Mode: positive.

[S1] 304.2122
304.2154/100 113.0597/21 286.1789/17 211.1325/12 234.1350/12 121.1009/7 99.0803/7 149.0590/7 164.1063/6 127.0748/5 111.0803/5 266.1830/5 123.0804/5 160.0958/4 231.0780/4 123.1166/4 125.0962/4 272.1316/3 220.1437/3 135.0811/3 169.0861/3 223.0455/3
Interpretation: Formula candidates: C15H30NO5+ 0.64. Assuming C15H30NO5+: peaks explained: 234.1350 C10H20NO5+, 211.1325 C12H19O3+, 164.1063 C10H14NO+, 160.0958 C7H14NO3+, 149.0590 C9H9O2+, 135.0811 C9H11O+, 127.0748 C7H11O2+, 125.0962 C8H13O+, 123.1166 C9H15+, 123.0804 C8H11O+, 121.1009 C9H13+, 113.0597 C6H9O2+, 111.0803 C7H11O+, 99.0803 C6H11O+. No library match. RT = 408 s

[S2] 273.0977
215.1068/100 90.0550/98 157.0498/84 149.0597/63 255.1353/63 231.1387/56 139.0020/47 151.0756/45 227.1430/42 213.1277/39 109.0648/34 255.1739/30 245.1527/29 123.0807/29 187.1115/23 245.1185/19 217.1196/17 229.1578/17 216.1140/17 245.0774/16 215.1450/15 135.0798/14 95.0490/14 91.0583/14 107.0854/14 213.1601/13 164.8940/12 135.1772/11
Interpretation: Fragments with one fitting formula: 123.0807 C8H11O+, 107.0854 C8H11+, 90.0550 C3H8NO2+. Formula: undetermined. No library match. RT = 412 s

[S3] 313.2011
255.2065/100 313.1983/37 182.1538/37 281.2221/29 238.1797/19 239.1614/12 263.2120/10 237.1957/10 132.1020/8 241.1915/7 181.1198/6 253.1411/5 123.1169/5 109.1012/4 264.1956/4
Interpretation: Ion formula probably C17H29O5+. This scan alone may not settle the call. RT = 431 s

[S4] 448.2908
119.0492/100 [C8H7O+] 283.1177/45 403.2426/45 97.0650/34 [C6H9O+] 115.0753/19 [C6H11O2+] 265.1080/19 99.0442/19 [C5H7O2+] 123.0803/17 [C8H11O+] 113.0598/16 [C6H9O2+] 111.0802/15 [C7H11O+] 402.2393/13 100.1125/10 101.0597/10 [C5H9O2+] 291.0981/9 137.0592/8 [C8H9O2+] 99.0808/8 [C6H11O+] 137.0961/7 [C9H13O+] 95.0857/7 [C7H11+] 109.0651/7 [C7H9O+] 121.1013/7 [C9H13+] 125.0970/6 [C8H13O+] 129.0541/6 [C6H9O3+] 111.0445/6 [C6H7O2+] 141.0904/6 [C8H13O2+] 131.0702/6 [C6H11O3+] 109.1012/5 [C8H13+] 139.0764/5 [C8H11O2+] 290.0924/4
Interpretation: Ion formula probably C22H42NO8+. This spectrum alone may not be enough to confirm it. RT = 422 s

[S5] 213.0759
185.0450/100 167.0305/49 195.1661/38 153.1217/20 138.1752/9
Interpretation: Ion formula probably C10H13O5+. Much of the strong signal is not assigned to this ion. RT = 418 s

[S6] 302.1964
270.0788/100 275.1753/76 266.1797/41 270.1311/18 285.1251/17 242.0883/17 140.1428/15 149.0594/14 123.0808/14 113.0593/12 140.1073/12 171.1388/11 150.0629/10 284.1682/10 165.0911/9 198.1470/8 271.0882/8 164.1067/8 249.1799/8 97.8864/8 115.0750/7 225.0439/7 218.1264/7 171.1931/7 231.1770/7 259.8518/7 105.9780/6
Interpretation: Mass differences fit C6H10O5 to 140.1428. Fragments with one fitting formula: 171.1388 C10H19O2+, 140.1428 C9H18N+, 140.1073 C8H14NO+, 123.0808 C8H11O+. Formula: undetermined. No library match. RT = 426 s

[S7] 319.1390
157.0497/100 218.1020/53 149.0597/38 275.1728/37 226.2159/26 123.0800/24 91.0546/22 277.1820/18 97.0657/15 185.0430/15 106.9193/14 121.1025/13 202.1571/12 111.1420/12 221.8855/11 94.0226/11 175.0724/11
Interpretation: [M+H]+ of C14H22O8, probably Acetyltriethyl citrate, CCOC(=O)CC(CC(=O)OCC)(OC(C)=O)C(=O)OCC. RT = 411 s

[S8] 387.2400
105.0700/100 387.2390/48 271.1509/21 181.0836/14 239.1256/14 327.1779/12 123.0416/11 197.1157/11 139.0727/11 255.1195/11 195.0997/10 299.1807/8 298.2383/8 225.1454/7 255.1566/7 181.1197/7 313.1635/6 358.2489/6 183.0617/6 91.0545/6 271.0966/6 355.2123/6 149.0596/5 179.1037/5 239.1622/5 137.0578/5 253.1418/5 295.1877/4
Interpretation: Fragments with one fitting formula: 105.0700 C8H9+, 91.0545 C7H7+. Formula: undetermined. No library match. RT = 405 s

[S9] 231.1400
231.1378/100 [precursor] 135.0804/12 [C9H11O+ (C6H8O lost)] 203.1429/11 [C14H19O+ (CO lost)] 109.0648/9 [C7H9O+] 149.0596/7 [C9H9O2+ (C6H10 lost)] 175.1116/7 [C12H15O+ (C3H4O lost)] 189.1273/6 [C13H17O+ (C2H2O lost)] 203.1066/6 [C13H15O2+ (C2H4 lost)] 175.0753/5 [C11H11O2+ (C4H8 lost)] 161.0959/4 [C11H13O+ (C4H6O lost)] 173.0959/4 [C12H13O+ (C3H6O lost)] 189.0909/3 [C12H13O2+ (C3H6 lost)] 203.0705/3 187.1116/3 [C13H15O+ (C2H4O lost)] 107.0492/3 [C7H7O+] 159.0803/2 [C11H11O+ (C4H8O lost)] 213.1270/2 [C15H17O+ (H2O lost)] 147.0804/2 [C10H11O+ (C5H8O lost)] 149.0961/2 [C10H13O+ (C5H6O lost)] 133.0646/2 [C9H9O+ (C6H10O lost)] 175.0156/1 109.1011/1 [C8H13+] 161.0596/1 [C10H9O2+ (C5H10 lost)] 202.0986/1 185.0961/1 [C13H13O+ (C2H6O lost)] 173.1328/1 [C13H17+ (C2H2O2 lost)] 213.0898/1 201.1276/1 [C14H17O+ (CH2O lost)]
Interpretation: C15H19O2+; most likely C15H18O2 as [M+H]+. No structure assigned. RT = 425 s

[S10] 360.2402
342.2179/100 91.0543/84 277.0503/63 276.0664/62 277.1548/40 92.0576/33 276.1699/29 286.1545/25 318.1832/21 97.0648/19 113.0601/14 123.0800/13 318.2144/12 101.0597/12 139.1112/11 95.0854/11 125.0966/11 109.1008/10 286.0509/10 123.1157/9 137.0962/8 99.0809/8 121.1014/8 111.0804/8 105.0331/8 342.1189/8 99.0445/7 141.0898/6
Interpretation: Fragments with one fitting formula: 125.0966 C8H13O+, 121.1014 C9H13+, 113.0601 C6H9O2+, 109.1008 C8H13+, 99.0809 C6H11O+, 99.0445 C5H7O2+, 95.0854 C7H11+, 91.0543 C7H7+. Formula: undetermined. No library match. RT = 403 s

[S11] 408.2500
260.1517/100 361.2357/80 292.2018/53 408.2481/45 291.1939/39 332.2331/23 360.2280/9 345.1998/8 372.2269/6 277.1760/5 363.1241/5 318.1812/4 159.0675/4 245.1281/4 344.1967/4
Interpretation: Formula candidates: C21H34N3O5+ 0.22. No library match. RT = 410 s

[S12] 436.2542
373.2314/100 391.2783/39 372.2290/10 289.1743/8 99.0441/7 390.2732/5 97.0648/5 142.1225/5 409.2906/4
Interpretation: Ion formula probably C20H38NO9+. This spectrum alone may not be enough to confirm it. RT = 430 s

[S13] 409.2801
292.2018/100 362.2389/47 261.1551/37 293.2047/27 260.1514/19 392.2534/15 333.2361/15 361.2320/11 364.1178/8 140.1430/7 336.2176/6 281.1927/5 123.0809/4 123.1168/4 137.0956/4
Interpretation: Mass differences fit NH3 to 392.2534. Fragments with one fitting formula: 140.1430 C9H18N+. Formula: undetermined. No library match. RT = 406 s

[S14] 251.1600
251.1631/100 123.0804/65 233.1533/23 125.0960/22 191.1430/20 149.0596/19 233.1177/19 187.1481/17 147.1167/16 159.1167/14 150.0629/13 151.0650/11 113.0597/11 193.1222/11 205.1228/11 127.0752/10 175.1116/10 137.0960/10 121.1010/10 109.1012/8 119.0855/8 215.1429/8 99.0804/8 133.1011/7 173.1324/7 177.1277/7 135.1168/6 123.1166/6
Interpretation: Fragments with one fitting formula: 123.1166 C9H15+, 109.1012 C8H13+. Formula: undetermined. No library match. RT = 399 s

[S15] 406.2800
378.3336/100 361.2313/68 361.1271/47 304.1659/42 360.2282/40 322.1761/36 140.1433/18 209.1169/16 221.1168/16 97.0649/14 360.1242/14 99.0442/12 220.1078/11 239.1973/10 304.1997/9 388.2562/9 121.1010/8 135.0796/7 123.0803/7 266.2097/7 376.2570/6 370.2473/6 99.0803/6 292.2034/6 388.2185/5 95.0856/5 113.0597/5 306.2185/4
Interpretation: Fragments with one fitting formula: 140.1433 C9H18N+, 121.1010 C9H13+. Formula: undetermined. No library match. RT = 413 s

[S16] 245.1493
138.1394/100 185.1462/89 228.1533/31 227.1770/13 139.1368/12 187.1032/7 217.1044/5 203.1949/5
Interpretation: Ion formula probably C11H21N2O4+. This scan alone may not settle the call. Much of the strong signal is not assigned to this ion. RT = 409 s

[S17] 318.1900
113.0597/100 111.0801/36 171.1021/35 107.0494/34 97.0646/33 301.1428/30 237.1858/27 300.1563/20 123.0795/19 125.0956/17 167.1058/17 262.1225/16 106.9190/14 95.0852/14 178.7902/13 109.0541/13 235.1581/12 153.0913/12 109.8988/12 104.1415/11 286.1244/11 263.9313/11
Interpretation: Formula candidates: C15H28NO6+ 0.61. If right, neutral C15H27NO6, [M+H]+. Assuming C15H28NO6+: peaks explained: 171.1021 C9H15O3+, 167.1058 C10H15O2+, 153.0913 C9H13O2+, 125.0956 C8H13O+, 123.0795 C8H11O+, 113.0597 C6H9O2+, 111.0801 C7H11O+, 107.0494 C7H7O+, 97.0646 C6H9O+, 95.0852 C7H11+. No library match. RT = 413 s

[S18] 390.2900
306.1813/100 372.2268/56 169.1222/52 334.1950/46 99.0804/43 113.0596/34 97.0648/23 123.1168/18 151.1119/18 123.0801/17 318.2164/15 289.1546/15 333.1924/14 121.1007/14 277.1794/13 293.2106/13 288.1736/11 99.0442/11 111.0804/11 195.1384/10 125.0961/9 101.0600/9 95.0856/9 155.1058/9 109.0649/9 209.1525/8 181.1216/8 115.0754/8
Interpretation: Fragments with one fitting formula: 123.1168 C9H15+, 121.1007 C9H13+, 101.0600 C5H9O2+, 95.0856 C7H11+. Formula: undetermined. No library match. RT = 410 s

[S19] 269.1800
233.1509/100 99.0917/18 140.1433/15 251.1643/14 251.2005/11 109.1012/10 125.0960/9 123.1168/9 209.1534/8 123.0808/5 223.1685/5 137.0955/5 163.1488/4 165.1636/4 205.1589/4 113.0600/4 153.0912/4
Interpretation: Fragments with one fitting formula: 140.1433 C9H18N+, 99.0917 C5H11N2+. Formula: undetermined. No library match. RT = 432 s

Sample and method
Source: Homo sapiens
MS platform: LTQ Orbitrap Velos
Material: primary human airway epithelial cells
Method: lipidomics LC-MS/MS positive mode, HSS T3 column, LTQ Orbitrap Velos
Treatment: icMERS-CoV infection
Time: 0 h
Data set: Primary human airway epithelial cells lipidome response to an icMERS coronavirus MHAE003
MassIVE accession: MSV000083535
